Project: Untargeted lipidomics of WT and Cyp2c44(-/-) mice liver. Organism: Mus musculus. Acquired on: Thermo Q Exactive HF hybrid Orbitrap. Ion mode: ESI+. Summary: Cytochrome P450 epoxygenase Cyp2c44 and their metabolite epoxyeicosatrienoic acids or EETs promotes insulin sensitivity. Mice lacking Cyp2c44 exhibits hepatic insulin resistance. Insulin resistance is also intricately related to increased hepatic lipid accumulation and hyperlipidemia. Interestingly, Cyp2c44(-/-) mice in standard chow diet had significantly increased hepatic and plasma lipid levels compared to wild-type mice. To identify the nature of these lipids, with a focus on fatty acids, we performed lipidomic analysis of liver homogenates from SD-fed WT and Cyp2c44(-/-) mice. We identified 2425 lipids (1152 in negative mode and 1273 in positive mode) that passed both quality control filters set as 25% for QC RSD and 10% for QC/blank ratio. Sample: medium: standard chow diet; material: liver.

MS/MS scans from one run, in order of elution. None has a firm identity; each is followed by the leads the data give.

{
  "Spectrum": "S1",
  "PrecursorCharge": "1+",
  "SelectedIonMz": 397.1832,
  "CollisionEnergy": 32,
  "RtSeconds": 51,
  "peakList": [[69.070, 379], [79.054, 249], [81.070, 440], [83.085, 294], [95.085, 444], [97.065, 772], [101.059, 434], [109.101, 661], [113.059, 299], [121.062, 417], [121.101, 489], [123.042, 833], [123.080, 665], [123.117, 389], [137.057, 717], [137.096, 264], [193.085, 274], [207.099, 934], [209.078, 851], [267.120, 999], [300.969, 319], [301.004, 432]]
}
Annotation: C18H30NaO8+; most likely C18H30O8 as [M+Na]+. No structure assigned. This scan alone may not settle the call. Confidence 0.86. The spectrum may be mixed.
Annotated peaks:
  267.120 C12H20NaO5+ (loss of C6H10O3)
  209.078 C9H14NaO4+ (loss of C9H16O4)
  207.099 C10H16NaO3+ (loss of C8H14O5)
  193.085 C11H13O3+
  137.096 C9H13O+
  137.057 C6H10NaO2+
  123.042 C5H8NaO2+
  121.062 C6H10NaO+
  113.059 C6H9O2+
  109.101 C8H13+
  101.059 C5H9O2+
  97.065 C6H9O+
  95.085 C7H11+
  83.085 C6H11+
  81.070 C6H9+
  79.054 C6H7+
  69.070 C5H9+

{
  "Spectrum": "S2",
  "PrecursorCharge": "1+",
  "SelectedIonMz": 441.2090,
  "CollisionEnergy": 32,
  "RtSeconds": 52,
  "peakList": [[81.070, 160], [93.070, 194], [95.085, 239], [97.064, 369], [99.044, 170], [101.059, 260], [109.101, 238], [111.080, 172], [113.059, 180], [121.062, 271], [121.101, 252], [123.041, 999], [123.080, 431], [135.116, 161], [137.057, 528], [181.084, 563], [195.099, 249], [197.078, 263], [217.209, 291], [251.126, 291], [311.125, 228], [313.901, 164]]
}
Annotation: C20H34NaO9+; most likely C20H34O9 as [M+Na]+. No structure assigned. Another ion of the same compound would help confirm this. Confidence 0.73. The spectrum may be mixed.
Annotated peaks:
  251.126 C12H20NaO4+ (loss of C8H14O5)
  197.078 C8H14NaO4+
  195.099 C9H16NaO3+
  181.084 C8H14NaO3+
  137.057 C6H10NaO2+
  135.116 C10H15+
  123.041 C5H8NaO2+
  121.062 C6H10NaO+
  113.059 C6H9O2+
  111.080 C7H11O+
  109.101 C8H13+
  101.059 C5H9O2+
  99.044 C5H7O2+
  97.064 C6H9O+
  95.085 C7H11+
  93.070 C7H9+
  81.070 C6H9+

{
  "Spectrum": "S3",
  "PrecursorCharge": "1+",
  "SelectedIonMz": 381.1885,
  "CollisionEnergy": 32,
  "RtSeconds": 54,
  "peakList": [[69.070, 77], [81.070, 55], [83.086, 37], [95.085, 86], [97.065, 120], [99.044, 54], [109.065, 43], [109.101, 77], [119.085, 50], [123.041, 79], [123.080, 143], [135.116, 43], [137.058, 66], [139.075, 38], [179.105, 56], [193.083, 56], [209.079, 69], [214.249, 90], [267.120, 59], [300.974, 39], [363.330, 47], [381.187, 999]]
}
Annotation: C18H30NaO7+; most likely C18H30O7 as [M+Na]+. No structure assigned. Confidence 0.80. The spectrum may be mixed.
Annotated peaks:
  381.187 C18H30NaO7+ precursor
  267.120 C12H20NaO5+ (loss of C6H10O2)
  209.079 C9H14NaO4+ (loss of C9H16O3)
  193.083 C9H14NaO3+ (loss of C9H16O4)
  179.105 C9H16NaO2+
  139.075 C8H11O2+
  137.058 C6H10NaO2+
  135.116 C10H15+
  123.041 C5H8NaO2+
  119.085 C9H11+
  109.101 C8H13+
  109.065 C7H9O+
  99.044 C5H7O2+
  97.065 C6H9O+
  95.085 C7H11+
  83.086 C6H11+
  81.070 C6H9+
  69.070 C5H9+

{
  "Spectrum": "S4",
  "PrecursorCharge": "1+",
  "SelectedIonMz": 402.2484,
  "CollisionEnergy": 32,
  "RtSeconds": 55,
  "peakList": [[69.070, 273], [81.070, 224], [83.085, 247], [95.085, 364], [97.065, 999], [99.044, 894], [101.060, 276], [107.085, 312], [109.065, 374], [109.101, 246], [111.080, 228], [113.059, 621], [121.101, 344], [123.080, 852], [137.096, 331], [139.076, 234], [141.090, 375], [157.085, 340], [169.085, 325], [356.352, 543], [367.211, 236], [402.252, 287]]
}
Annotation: Tentative composition C20H36NO7+. Confidence 0.76.
Annotated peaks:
  402.252 C20H36NO7+ precursor
  367.211 C20H31O6+ (loss of H2O + NH3)
  169.085 C9H13O3+
  157.085 C8H13O3+
  141.090 C8H13O2+
  139.076 C8H11O2+
  137.096 C9H13O+
  113.059 C6H9O2+
  111.080 C7H11O+
  109.101 C8H13+
  109.065 C7H9O+
  107.085 C8H11+
  101.060 C5H9O2+
  99.044 C5H7O2+
  97.065 C6H9O+
  95.085 C7H11+
  83.085 C6H11+
  81.070 C6H9+
  69.070 C5H9+

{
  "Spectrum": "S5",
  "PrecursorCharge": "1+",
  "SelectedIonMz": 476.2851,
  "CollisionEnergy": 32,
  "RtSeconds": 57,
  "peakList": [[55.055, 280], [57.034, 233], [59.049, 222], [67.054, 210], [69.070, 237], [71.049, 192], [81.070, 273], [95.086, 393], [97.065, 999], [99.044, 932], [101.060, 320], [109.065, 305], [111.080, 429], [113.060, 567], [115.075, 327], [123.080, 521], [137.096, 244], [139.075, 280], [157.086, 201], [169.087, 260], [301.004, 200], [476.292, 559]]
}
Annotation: Ranked ion formulas (unconfirmed): C23H42NO9+ (score 0.60, explains 96%). Under C23H42NO9+: fragment formulas: 169.087 C9H13O3+, 157.086 C8H13O3+, 139.075 C8H11O2+, 137.096 C9H13O+, 115.075 C6H11O2+, 113.060 C6H9O2+, 111.080 C7H11O+, 109.065 C7H9O+, 101.060 C5H9O2+, 99.044 C5H7O2+, 97.065 C6H9O+, 95.086 C7H11+, 81.070 C6H9+, 71.049 C4H7O+, 69.070 C5H9+, 67.054 C5H7+, 59.049 C3H7O+, 57.034 C3H5O+, 55.055 C4H7+.

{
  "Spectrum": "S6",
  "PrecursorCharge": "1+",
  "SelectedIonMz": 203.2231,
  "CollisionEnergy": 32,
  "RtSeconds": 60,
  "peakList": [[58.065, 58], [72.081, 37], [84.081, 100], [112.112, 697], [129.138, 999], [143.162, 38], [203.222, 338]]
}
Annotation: C10H27N4+; most likely C10H26N4 as [M+H]+. No structure assigned. Confidence 1.00.
Annotated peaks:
  203.222 C10H27N4+ precursor
  129.138 C7H17N2+ (loss of C3H10N2)
  84.081 C5H10N+ (loss of C5H17N3)
  58.065 C3H8N+ (loss of C7H19N3)
Possible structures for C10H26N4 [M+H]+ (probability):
  Spermine, NCCCNCCCCNCCCN, p=30%
  other, p=70%

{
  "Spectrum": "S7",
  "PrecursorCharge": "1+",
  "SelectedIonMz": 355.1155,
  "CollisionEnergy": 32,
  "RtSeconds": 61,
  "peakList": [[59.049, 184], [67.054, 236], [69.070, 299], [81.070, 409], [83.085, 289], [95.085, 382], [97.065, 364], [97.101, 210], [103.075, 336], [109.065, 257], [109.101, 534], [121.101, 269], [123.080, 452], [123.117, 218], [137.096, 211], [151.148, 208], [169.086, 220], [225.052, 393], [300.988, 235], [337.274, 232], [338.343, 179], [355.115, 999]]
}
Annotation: C15H24KO7+; most likely C15H24O7 as [M+K]+. No structure assigned. Another ion of the same compound would help confirm this. Confidence 0.86. The spectrum may be mixed.
Annotated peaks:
  355.115 C15H24KO7+ precursor
  225.052 C9H14KO4+ (loss of C6H10O3)
  169.086 C9H13O3+ (loss of C6H11KO4)
  151.148 C11H19+
  137.096 C9H13O+
  109.101 C8H13+
  109.065 C7H9O+
  103.075 C5H11O2+
  97.101 C7H13+
  97.065 C6H9O+
  95.085 C7H11+
  83.085 C6H11+
  81.070 C6H9+
  69.070 C5H9+
  67.054 C5H7+
  59.049 C3H7O+

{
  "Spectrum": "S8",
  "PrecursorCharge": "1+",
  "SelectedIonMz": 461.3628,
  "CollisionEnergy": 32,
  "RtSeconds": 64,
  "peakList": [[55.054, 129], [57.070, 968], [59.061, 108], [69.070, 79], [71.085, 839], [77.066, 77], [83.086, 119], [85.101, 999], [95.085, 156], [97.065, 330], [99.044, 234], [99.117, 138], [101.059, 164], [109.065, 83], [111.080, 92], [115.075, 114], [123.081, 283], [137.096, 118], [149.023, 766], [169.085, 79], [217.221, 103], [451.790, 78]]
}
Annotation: [M+H]+ of C29H48O4; a weak lead is CC(C)CCCCCCCCOC(=O)c1ccccc1C(=O)OCCCCCCCC(C)C or something close to it. Likely class: Benzene and substituted derivatives. Confidence 0.50.
Annotated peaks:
  169.085 C9H13O3+
  149.023 C8H5O3+
  137.096 C9H13O+
  115.075 C6H11O2+
  111.080 C7H11O+
  109.065 C7H9O+
  101.059 C5H9O2+
  99.117 C7H15+
  99.044 C5H7O2+
  97.065 C6H9O+
  95.085 C7H11+
  85.101 C6H13+
  83.086 C6H11+
  71.085 C5H11+
  69.070 C5H9+
  57.070 C4H9+
  55.054 C4H7+
Possible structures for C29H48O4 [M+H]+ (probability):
  CC(C)CCCCCCCCOC(=O)c1ccccc1C(=O)OCCCCCCCC(C)C, p=8%
  1-O-decyl 2-O-undecyl benzene-1,2-dicarboxylate, CCCCCCCCCCCOC(=O)c1ccccc1C(=O)OCCCCCCCCCC, p=8%
  CC(C)CCCCCCCCCCOC(=O)c1ccccc1C(=O)OCCCCCC(C)C, p=5%
  1-O-decyl 2-O-(9-methyldecyl) benzene-1,2-dicarboxylate, CCCCCCCCCCOC(=O)c1ccccc1C(=O)OCCCCCCCCC(C)C, p=4%
  2-O-(8-methylnonyl) 1-O-undecyl benzene-1,2-dicarboxylate, CCCCCCCCCCCOC(=O)c1ccccc1C(=O)OCCCCCCCC(C)C, p=3%
  other, p=72%
